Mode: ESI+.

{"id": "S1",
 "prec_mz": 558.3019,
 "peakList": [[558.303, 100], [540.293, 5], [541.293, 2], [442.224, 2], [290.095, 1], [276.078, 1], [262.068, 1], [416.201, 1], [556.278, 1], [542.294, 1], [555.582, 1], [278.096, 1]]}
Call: Likely formula C29H45NO8 ([M+Na]+, ion C29H45NNaO8+). Observed at 16.8 min.
Peak formulas, by exact mass: m/z 540.293 C29H43NNaO7+ loss of H2O; m/z 558.303 precursor

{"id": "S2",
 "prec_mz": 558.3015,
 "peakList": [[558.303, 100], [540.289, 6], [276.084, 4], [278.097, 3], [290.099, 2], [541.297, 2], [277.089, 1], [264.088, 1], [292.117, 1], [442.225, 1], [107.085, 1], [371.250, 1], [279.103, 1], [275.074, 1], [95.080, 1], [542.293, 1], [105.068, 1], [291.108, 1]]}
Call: Likely formula C29H45NO8 ([M+Na]+, ion C29H45NNaO8+). Observed at 17.1 min.
Peak formulas, by exact mass: m/z 107.085 C8H11+; m/z 264.088 C13H14NO5+; m/z 291.108 C12H19O8+; m/z 371.250 C22H36NaO3+; m/z 540.289 C29H43NNaO7+ loss of H2O; m/z 558.303 precursor

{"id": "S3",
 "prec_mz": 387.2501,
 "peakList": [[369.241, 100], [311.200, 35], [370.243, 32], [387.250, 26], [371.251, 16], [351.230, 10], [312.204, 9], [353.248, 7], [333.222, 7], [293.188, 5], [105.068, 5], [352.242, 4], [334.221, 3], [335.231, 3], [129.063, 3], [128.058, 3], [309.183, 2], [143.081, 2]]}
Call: Best ion formula, uncertain: C24H35O4+. This spectrum alone may not be enough to confirm it. Observed at 17.1 min.
Ranked candidates: 12alpha-hydroxy-3-oxochola-4,6-dien-24-oate, CC(CCC(=O)O)C1CCC2C3C=CC4=CC(=O)CCC4(C)C3CC(O)C12C as [M+H]+ 11%; 3alpha,12alpha-Dihydroxy-6-oxo-5beta-chol-7-en-24-oic Acid, CC(CCC(=O)O)C1CCC2C3=CC(=O)C4CC(O)CCC4(C)C3CC(O)C21C as [M+H-H2O]+ 3%; something else 86%
Peak formulas, by exact mass: m/z 105.068 C8H9+; m/z 293.188 C21H25O+ loss of C3H10O3; m/z 311.200 C21H27O2+ loss of C3H8O2; m/z 333.222 C24H29O+ loss of 3 H2O; m/z 351.230 C24H31O2+ loss of 2 H2O; m/z 369.241 C24H33O3+ loss of H2O; m/z 387.250 precursor

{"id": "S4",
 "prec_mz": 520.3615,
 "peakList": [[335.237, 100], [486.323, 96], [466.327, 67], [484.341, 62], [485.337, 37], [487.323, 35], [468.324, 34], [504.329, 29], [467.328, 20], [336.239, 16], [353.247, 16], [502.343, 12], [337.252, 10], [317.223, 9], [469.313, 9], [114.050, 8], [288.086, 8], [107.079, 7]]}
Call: Best ion formula, uncertain: C30H50NO6+. Observed at 17.7 min.
Peak formulas, by exact mass: m/z 466.327 C30H44NO3+ loss of 3 H2O; m/z 484.341 C30H46NO4+ loss of 2 H2O; m/z 486.323 C29H44NO5+ loss of CH6O; m/z 504.329 C29H46NO6+ loss of CH4

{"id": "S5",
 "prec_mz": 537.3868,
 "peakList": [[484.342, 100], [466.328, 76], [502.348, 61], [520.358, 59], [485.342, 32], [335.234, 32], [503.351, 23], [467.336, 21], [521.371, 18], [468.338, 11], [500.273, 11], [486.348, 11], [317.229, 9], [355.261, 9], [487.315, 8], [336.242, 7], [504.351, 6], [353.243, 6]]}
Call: Losses from the precursor: NH3 to 520.358, H2O + NH3 to 502.348. Candidate ion formulas, none certain: C30H53N2O6+ (91% of fragment height). Observed at 17.7 min.

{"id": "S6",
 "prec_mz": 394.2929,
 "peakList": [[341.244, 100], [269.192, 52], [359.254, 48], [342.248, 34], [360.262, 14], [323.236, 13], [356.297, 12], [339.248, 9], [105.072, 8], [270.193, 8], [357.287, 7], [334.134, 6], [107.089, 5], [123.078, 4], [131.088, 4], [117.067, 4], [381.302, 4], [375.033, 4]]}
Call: Best ion formula, uncertain: C23H40NO4+. Observed at 17.7 min.
Peak formulas, by exact mass: m/z 123.078 C8H11O+; m/z 323.236 C23H31O+ loss of H9NO3; m/z 339.248 C20H35O4+ loss of C3H5N; m/z 341.244 C23H33O2+ loss of 2 H2O + NH3; m/z 359.254 C23H35O3+ loss of H2O + NH3

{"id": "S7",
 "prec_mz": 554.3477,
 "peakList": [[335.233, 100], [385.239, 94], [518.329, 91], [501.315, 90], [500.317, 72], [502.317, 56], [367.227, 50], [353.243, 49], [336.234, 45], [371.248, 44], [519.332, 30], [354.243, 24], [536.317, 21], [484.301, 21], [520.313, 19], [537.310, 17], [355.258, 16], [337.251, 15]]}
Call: Losses from the precursor: 3 H2O to 500.317. Candidate ion formulas, none certain: C33H48NO6+ (94% of fragment height). Observed at 18.0 min.

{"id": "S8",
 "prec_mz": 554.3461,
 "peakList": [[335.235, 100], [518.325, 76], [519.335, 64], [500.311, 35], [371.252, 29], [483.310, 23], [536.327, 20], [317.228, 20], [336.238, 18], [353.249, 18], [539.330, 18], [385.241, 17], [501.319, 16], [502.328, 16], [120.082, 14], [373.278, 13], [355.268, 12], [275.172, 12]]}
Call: Losses from the precursor: 2 H2O to 518.325, 3 H2O to 500.311. Candidate ion formulas, none certain: C26H53NO9P+ (100% of fragment height). Observed at 18.0 min.

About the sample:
Organism or sample type: Bacteria (unidentified marine isolate)
MS platform: micrOTOF-Q II
Study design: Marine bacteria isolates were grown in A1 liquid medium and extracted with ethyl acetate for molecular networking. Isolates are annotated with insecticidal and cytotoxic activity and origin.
Method: C18 reverse phase, ESI positive, micrOTOF-Q II
Material: bacterial culture extract
Insecticidal activity class: C
Medium: A1 liquid medium
Extract: ethyl acetate
Title: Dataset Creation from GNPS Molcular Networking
Tags: Marine, Bacteria
